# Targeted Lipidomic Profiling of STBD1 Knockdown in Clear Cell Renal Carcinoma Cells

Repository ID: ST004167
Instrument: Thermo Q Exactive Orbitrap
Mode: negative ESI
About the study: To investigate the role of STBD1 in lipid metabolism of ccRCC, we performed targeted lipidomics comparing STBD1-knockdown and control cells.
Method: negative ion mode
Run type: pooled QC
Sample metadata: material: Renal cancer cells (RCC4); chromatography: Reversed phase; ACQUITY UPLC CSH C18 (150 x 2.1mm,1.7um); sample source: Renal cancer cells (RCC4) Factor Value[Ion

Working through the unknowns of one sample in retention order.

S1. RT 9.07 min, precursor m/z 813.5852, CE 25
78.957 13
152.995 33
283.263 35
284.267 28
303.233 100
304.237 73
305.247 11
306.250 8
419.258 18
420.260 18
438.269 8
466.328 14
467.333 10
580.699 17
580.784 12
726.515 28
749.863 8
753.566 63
Probably PC O-36:4, C44H82NO7P, as [M+HCOO]-. The selected precursor is its M+1 isotope peak. Estimated probability 0.89. The spectrum may be mixed.

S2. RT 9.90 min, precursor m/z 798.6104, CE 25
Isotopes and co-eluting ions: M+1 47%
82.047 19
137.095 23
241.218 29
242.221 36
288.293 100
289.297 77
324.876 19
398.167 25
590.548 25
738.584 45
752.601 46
Tentative composition C45H84NO10-.

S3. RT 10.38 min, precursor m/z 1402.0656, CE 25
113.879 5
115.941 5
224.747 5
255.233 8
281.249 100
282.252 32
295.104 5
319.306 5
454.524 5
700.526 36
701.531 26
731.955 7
Probably PE O-34:2, C39H76NO7P, as [2M-H]-. This ion alone may not settle the call. Estimated probability 0.86.
Fragment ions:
- 295.104 C11H19O9-
- 281.249 C18H33O2-
- 255.233 C16H31O2-

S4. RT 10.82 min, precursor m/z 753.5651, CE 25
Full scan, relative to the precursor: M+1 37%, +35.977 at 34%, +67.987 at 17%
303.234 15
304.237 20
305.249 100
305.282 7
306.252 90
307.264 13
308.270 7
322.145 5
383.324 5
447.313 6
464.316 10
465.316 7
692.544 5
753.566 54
Tentative composition C43H79NO7P-. The selected precursor is its M+1 isotope peak.

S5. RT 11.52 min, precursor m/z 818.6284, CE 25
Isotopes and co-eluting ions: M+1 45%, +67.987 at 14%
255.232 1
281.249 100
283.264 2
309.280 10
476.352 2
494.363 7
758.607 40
Tentatively the lipid PC O-36:1 (C44H88NO7P, [M+HCOO]-). Estimated probability 0.61.
Fragment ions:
- 758.607 C43H85NO7P- loss of C2H4O2
- 494.363 C25H53NO6P-
- 309.280 C20H37O2-
- 281.249 C18H33O2-

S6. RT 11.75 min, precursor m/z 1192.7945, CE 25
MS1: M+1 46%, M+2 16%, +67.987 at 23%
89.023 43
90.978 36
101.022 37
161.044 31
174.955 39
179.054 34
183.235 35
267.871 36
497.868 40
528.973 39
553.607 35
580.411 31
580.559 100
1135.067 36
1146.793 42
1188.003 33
Tentative composition C62H114NO20-. This spectrum alone may not be enough to confirm it. Much of the strong signal is not assigned to this ion.

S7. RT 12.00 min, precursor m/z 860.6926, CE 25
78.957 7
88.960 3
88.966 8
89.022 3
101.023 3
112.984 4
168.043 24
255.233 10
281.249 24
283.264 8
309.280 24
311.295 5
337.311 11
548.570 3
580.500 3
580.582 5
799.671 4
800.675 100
Probably SM 42:1;O2, C47H95N2O6P, as [M+HCOO]-. The selected precursor is its M+1 isotope peak. Estimated probability 0.83. The spectrum may be mixed.

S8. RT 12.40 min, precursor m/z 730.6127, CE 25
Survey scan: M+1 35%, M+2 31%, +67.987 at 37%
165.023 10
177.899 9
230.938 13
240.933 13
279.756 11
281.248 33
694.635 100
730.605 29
Neutral losses: HCl to 694.635. Ranked ion formulas (unconfirmed): C43H85ClNO5-, score 0.27.

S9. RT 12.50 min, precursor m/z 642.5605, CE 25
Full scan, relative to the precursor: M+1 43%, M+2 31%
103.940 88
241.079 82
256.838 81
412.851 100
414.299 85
Likely inorganic or metal-containing ion. Estimated probability 0.65.

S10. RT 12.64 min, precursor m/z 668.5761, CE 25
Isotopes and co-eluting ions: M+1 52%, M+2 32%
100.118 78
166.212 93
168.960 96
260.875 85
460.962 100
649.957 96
Likely inorganic or metal-containing ion. Estimated probability 0.65.

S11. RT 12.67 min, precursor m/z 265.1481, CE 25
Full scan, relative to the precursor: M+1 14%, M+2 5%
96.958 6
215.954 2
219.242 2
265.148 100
Tentative composition C12H25O4S-.

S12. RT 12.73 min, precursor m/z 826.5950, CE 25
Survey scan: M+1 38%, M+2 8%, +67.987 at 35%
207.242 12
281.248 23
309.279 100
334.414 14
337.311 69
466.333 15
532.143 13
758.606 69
Tentatively the lipid PE O-38:1 (C43H86NO7P, [M-H+HCOONa]-). This ion alone may not settle the call. Estimated probability 0.58.
Fragment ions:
- 337.311 C22H41O2-
- 309.279 C20H37O2-
- 281.248 C18H33O2-

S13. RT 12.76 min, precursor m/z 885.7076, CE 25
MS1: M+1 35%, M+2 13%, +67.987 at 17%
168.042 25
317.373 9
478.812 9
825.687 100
Tentative composition C50H98N2O8P-. Estimated probability 0.88.
Fragment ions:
- 825.687 C48H94N2O6P- loss of C2H4O2
- 168.042 C4H11NO4P-

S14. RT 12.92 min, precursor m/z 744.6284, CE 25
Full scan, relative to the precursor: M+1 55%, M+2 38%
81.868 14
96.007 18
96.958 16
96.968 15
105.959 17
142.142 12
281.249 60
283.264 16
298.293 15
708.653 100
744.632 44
Neutral losses: HCl to 708.653. Ranked ion formulas (unconfirmed): C44H87ClNO5-, score 0.26.

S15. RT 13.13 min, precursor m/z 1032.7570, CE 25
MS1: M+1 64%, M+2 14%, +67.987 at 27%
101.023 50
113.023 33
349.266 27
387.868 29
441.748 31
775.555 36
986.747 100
Tentative composition C56H106NO15-. Much of the strong signal is not assigned to this ion.
